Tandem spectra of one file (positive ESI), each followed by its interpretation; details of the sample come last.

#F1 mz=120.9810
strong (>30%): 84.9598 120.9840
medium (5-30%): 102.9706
Reads as inorganic or metal-containing ion. This scan alone may not settle the call. Eluted at 5.8 min.

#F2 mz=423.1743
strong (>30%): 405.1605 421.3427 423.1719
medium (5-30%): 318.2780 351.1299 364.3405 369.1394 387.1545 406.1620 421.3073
Precursor loses H2O to 405.1605, 2 H2O to 387.1545, 3 H2O to 369.1394. Eluted at 5.8 min.

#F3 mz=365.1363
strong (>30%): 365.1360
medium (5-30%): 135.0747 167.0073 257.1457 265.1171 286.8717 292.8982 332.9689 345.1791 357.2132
Best ion formula, uncertain: C20H22NaO5+. This ion alone may not settle the call. Some main peaks are unassigned, so the spectrum may be mixed. Eluted at 5.9 min.

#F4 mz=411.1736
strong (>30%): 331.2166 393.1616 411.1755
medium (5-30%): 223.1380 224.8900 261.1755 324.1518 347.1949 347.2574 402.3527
Precursor loses H2O to 393.1616, SO3 to 331.2166. Ranked ion formulas (unconfirmed): C23H27N2O3S+ 0.21. Eluted at 6.1 min.

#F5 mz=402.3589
strong (>30%): 283.2639 [C18H35O2+ (C5H13NO2 lost)] 402.3579 [C23H48NO4+ (precursor)]
medium (5-30%): 284.2652 400.3400
weak (<5%): 227.1619 262.1807 279.1791 283.1962 302.2103 388.7638
[M]+ of C23H48NO4; a weak lead is 2-hexadecanoyloxyethyl-bis(2-hydroxyethyl)-methylazanium, CCCCCCCCCCCCCCCC(=O)OCC[N+](C)(CCO)CCO or something close to it. This scan alone may not settle the call. Eluted at 6.1 min.
Candidates, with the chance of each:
  2-hexadecanoyloxyethyl-bis(2-hydroxyethyl)-methylazanium, CCCCCCCCCCCCCCCC(=O)OCC[N+](C)(CCO)CCO as [M]+ (0.64)
  2-[2-[2-(methylamino)ethoxy]ethoxy]ethyl hexadecanoate, CCCCCCCCCCCCCCCC(=O)OCCOCCOCCNC as [M+H]+ (0.03)
  other (0.33)

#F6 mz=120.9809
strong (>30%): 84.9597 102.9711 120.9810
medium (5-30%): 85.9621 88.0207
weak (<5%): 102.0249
Probably not a sample metabolite as such: calcium adduct ion, CaCH5O4+. This scan alone may not settle the call. Eluted at 6.1 min.

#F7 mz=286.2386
strong (>30%): 76.0396 [C2H6NO2+] 211.2069 [C14H27O+ (C2H5NO2 lost)] 286.2374 [C16H32NO3+ (precursor)]
medium (5-30%): 109.1021 [C8H13+ (C8H19NO3 lost)] 203.0596 210.8827 212.2162 223.9148 239.9382 242.9109
Likely Gly-C14:0, CCCCCCCCCCCCCC(=O)NCC(=O)O or a close isomer (C16H31NO3, [M+H]+). Eluted at 6.1 min.
Candidates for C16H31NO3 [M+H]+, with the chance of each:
  Gly-C14:0, CCCCCCCCCCCCCC(=O)NCC(=O)O (0.81)
  other (0.19)

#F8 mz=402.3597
strong (>30%): 283.2655 [C18H35O2+ (C5H13NO2 lost)] 402.3570 [C23H48NO4+ (precursor)]
medium (5-30%): 284.2651 400.3426
weak (<5%): 202.9510 357.8629 362.6750 362.8801 369.1655 400.1689
[M]+ of C23H48NO4; a weak lead is 2-hexadecanoyloxyethyl-bis(2-hydroxyethyl)-methylazanium, CCCCCCCCCCCCCCCC(=O)OCC[N+](C)(CCO)CCO or something close to it. This scan alone may not settle the call. Eluted at 6.1 min.
Candidates, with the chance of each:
  2-hexadecanoyloxyethyl-bis(2-hydroxyethyl)-methylazanium, CCCCCCCCCCCCCCCC(=O)OCC[N+](C)(CCO)CCO as [M]+ (0.64)
  2-[2-[2-(methylamino)ethoxy]ethoxy]ethyl hexadecanoate, CCCCCCCCCCCCCCCC(=O)OCCOCCOCCNC as [M+H]+ (0.03)
  other (0.33)

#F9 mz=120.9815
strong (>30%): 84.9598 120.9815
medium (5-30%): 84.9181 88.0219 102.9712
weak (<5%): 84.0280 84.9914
Reads as inorganic or metal-containing ion. This scan alone may not settle the call. Eluted at 6.2 min.

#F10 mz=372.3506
strong (>30%): 283.2629 [C18H35O2+ (C4H11NO lost)] 372.3472 [C22H46NO3+ (precursor)]
medium (5-30%): 228.0676 284.2664 310.3092 [C20H40NO+ (C2H6O2 lost)] 311.3080
weak (<5%): 240.2283 310.2852 336.1842 361.8777
[M]+ of C22H46NO3; a weak lead is 2-hexadecanoyloxyethyl-(2-hydroxyethyl)-dimethylazanium, CCCCCCCCCCCCCCCC(=O)OCC[N+](C)(C)CCO or something close to it. Class: Organonitrogen compounds. Eluted at 6.2 min.
Candidates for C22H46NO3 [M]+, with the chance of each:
  2-hexadecanoyloxyethyl-(2-hydroxyethyl)-dimethylazanium, CCCCCCCCCCCCCCCC(=O)OCC[N+](C)(C)CCO (0.58)
  other (0.42)

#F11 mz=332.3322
strong (>30%): 332.3309 [C23H42N+ (precursor)]
medium (5-30%): 91.0546 [C7H7+] 240.2692 [C16H34N+ (C7H8 lost)]
weak (<5%): 230.1128 233.2323 241.2440 307.2159 324.8839
[M]+ of C23H42N; a weak lead is Benzyl-dimethyl-tetradecylammonium, CCCCCCCCCCCCCC[N+](C)(C)Cc1ccccc1 or something close to it. Eluted at 6.3 min.
Candidates, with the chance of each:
  Benzyl-dimethyl-tetradecylammonium, CCCCCCCCCCCCCC[N+](C)(C)Cc1ccccc1 as [M]+ (0.61)
  N-benzyl-14-methylpentadecan-1-amine, CC(C)CCCCCCCCCCCCCNCc1ccccc1 as [M+H]+ (0.11)
  N-benzylhexadecan-1-amine, CCCCCCCCCCCCCCCCNCc1ccccc1 as [M+H]+ (0.05)
  other (0.23)

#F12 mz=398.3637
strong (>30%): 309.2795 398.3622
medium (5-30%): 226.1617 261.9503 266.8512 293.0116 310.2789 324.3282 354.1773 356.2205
Best ion formula, uncertain: C24H48NO3+. This scan alone may not settle the call. Eluted at 6.4 min.

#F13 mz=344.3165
strong (>30%): 268.2637 [C17H34NO+ (C3H8O2 lost)]
medium (5-30%): 269.2654 344.3140 [C20H42NO3+ (precursor)]
weak (<5%): 270.2745
Best ion formula, uncertain: C20H42NO3+. This scan alone may not settle the call. Eluted at 6.5 min.

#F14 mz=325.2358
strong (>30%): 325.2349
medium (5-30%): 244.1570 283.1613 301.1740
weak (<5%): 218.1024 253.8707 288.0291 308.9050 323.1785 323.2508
Best ion formula, uncertain: C17H34NaO4+. This ion alone may not settle the call. Eluted at 6.5 min.

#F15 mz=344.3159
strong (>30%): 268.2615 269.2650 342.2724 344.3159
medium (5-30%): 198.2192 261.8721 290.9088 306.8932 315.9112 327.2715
Best ion formula, uncertain: C20H42NO3+. Some main peaks are unassigned, so the spectrum may be mixed. Eluted at 6.6 min.

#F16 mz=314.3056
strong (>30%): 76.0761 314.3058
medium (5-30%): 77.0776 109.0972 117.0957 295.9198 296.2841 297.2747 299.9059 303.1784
Likely formula C19H39NO2 ([M+H]+, ion C19H40NO2+). Eluted at 7.0 min.

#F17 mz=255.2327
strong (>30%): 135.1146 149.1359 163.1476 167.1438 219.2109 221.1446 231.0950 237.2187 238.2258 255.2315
The ion is C16H31O2+. Eluted at 7.2 min.

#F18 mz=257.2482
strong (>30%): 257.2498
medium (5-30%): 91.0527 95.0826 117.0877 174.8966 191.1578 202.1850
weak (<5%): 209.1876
Likely formula C16H32O2 ([M+H]+, ion C16H33O2+). Eluted at 7.6 min.

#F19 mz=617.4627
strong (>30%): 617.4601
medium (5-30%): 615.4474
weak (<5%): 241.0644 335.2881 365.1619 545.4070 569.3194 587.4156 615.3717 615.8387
Best ion formula, uncertain: C32H66NaO9+. This ion alone may not settle the call. Eluted at 7.9 min.

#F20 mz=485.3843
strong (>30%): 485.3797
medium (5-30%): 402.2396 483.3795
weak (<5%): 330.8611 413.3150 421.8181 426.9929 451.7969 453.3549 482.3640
Best ion formula, uncertain: C26H54NaO6+. This ion alone may not settle the call. Eluted at 8.0 min.

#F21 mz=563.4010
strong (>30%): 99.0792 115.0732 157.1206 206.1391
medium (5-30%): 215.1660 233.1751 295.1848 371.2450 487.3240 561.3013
Unassigned. Eluted at 8.0 min.

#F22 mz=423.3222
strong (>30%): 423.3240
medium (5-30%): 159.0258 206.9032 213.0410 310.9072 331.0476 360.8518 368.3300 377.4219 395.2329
Best ion formula, uncertain: C27H44NaO2+. This ion alone may not settle the call. Eluted at 8.2 min.

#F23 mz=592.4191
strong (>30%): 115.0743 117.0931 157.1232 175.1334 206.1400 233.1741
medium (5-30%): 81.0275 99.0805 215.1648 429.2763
Unassigned. Eluted at 8.2 min.

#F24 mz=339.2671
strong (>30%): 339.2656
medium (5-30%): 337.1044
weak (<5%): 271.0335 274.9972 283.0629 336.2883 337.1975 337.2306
Best ion formula, uncertain: C22H36NaO+. This ion alone may not settle the call. Eluted at 8.3 min.

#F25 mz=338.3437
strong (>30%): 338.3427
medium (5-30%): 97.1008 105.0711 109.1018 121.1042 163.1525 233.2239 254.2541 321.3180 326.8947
Best ion formula, uncertain: C22H44NO+. Eluted at 8.4 min.

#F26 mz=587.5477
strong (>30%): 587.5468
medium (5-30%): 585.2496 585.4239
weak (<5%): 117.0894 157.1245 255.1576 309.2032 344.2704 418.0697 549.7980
Best ion formula, uncertain: C36H72N2NaO2+. This ion alone may not settle the call. Eluted at 8.6 min.

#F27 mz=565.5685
strong (>30%): 281.2977 [C18H37N2+] 282.2814 [C18H36NO+] 310.3114 [C20H40NO+] 328.3366 565.5672 [C36H73N2O2+ (precursor)]
medium (5-30%): 215.1649 299.3125 299.3521 309.3216 563.4644
[M+H]+ of C36H72N2O2; a weak lead is N-[2-(hexadecanoylamino)ethyl]octadecanamide, CCCCCCCCCCCCCCCCCC(=O)NCCNC(=O)CCCCCCCCCCCCCCC or something close to it. This scan alone may not settle the call. Eluted at 8.7 min.
Candidates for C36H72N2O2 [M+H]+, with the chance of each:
  N-[2-(hexadecanoylamino)ethyl]octadecanamide, CCCCCCCCCCCCCCCCCC(=O)NCCNC(=O)CCCCCCCCCCCCCCC (0.69)
  other (0.31)

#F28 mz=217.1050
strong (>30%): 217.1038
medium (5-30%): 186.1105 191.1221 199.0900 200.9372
Reads as inorganic or metal-containing ion. This scan alone may not settle the call. Eluted at 9.0 min.

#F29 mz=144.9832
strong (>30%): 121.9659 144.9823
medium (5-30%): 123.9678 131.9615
Best ion formula, uncertain: C5H2N2NaS+. This scan alone may not settle the call. Some main peaks are unassigned, so the spectrum may be mixed. Eluted at 9.0 min.

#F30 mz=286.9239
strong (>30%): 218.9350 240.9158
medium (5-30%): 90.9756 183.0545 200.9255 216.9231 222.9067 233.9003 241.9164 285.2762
Reads as inorganic or metal-containing ion. Eluted at 9.2 min.

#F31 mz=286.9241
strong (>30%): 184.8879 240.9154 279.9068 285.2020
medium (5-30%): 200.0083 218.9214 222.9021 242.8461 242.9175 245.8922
Reads as inorganic or metal-containing ion. This scan alone may not settle the call. Eluted at 9.2 min.

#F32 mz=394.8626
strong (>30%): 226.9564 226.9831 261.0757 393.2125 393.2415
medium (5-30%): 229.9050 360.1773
Probably not a sample metabolite as such: salt cluster ion, C3H7O8Cl2Na5K+. This scan alone may not settle the call. Eluted at 9.2 min.

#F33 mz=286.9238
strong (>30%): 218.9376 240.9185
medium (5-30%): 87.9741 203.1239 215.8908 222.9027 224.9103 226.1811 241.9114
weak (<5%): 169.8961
Reads as inorganic or metal-containing ion. This scan alone may not settle the call. Eluted at 9.3 min.

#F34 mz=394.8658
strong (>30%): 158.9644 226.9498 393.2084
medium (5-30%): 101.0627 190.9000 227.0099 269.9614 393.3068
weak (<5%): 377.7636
Probably not a sample metabolite as such: salt cluster ion, C3H7O8Cl2Na5K+. This scan alone may not settle the call. Eluted at 9.3 min.

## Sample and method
Organism: Homo sapiens
Mass spectrometer: maXis
Preparation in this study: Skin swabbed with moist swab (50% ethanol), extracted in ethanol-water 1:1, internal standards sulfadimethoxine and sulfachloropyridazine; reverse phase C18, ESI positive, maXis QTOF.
Method: C18 reverse phase, ESI positive, maXis
Clinical group: healthy
Material: facial skin swab
Extract: ethanol-water 1:1
Title: Shiseido skin samples
Tags: skin, beauty products
